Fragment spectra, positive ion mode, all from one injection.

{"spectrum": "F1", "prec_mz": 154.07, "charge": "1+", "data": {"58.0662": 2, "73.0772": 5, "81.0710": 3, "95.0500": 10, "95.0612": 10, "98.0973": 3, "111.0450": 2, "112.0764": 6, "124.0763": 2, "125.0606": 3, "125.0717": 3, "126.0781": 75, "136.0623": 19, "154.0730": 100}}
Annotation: No annotation. Eluted at 348 s.

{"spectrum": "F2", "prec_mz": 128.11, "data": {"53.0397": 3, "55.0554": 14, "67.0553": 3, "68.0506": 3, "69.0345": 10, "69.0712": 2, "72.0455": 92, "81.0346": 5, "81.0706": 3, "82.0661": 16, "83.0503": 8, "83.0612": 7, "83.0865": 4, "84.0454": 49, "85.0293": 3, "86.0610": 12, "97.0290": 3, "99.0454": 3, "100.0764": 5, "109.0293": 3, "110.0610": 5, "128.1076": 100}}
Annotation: Small ions: 72.0455 C3H6NO+, 69.0345 C4H5O+. Eluted at 349 s.

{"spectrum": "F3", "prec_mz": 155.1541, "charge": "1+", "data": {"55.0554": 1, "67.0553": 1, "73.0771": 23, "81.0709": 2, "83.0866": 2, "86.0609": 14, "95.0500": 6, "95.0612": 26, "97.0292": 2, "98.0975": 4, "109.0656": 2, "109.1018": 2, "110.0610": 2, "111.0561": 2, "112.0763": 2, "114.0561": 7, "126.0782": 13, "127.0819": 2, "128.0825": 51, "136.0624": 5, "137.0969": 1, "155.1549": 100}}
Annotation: Small ions: 98.0975 C6H12N+, 73.0771 C3H9N2+. Eluted at 347 s.

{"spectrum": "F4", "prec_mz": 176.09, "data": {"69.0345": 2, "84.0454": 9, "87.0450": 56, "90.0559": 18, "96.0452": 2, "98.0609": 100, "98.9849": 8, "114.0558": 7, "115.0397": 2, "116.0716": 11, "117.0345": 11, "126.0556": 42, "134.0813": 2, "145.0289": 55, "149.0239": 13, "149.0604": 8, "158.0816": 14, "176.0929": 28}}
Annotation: No confident match or formula. Eluted at 349 s.

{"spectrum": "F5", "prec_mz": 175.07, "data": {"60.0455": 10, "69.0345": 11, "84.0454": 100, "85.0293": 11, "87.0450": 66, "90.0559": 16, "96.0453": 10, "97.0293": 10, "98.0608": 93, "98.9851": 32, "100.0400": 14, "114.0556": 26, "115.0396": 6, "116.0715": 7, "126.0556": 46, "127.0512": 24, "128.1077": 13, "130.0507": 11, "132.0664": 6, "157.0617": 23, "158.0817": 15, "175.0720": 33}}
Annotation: Small ions: 126.0556 C6H8NO2+, 115.0396 C5H7O3+, 90.0559 C3H8NO2+. Eluted at 347 s.

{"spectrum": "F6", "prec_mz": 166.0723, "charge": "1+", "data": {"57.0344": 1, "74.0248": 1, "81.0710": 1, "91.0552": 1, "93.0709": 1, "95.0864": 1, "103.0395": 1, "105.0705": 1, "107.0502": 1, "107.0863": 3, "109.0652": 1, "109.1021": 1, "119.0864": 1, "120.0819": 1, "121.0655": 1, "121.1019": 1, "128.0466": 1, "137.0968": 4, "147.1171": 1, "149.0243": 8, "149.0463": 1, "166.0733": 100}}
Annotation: Small ions: 149.0463 C6H5N4O+, 109.0652 C7H9O+, 103.0395 C4H7O3+, 57.0344 C3H5O+. Eluted at 346 s.

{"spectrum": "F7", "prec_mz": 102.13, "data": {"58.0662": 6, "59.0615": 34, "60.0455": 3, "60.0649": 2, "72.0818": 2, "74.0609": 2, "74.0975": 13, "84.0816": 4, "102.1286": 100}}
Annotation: Small ions: 74.0975 C4H12N+, 72.0818 C4H10N+. Eluted at 350 s.

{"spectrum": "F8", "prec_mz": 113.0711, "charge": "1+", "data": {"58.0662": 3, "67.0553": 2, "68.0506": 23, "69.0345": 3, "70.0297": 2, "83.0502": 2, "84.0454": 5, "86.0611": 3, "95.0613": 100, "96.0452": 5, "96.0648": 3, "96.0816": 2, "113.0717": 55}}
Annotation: Small ions: 95.0613 C5H7N2+, 84.0454 C4H6NO+. Eluted at 345 s.

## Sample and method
Organism or sample type: Nocardioides_sp
MS platform: Q Exactive
Preparation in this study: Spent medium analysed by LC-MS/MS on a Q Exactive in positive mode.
Sample: strain: URHA0020; treatment: bacterial isolate incubation in plant exudates; material: spent medium; method: Q Exactive, positive mode, LC-MS/MS
Title: Avena isolates exudates uptake
Keywords: Avena, isolates, exudates, uptake
MassIVE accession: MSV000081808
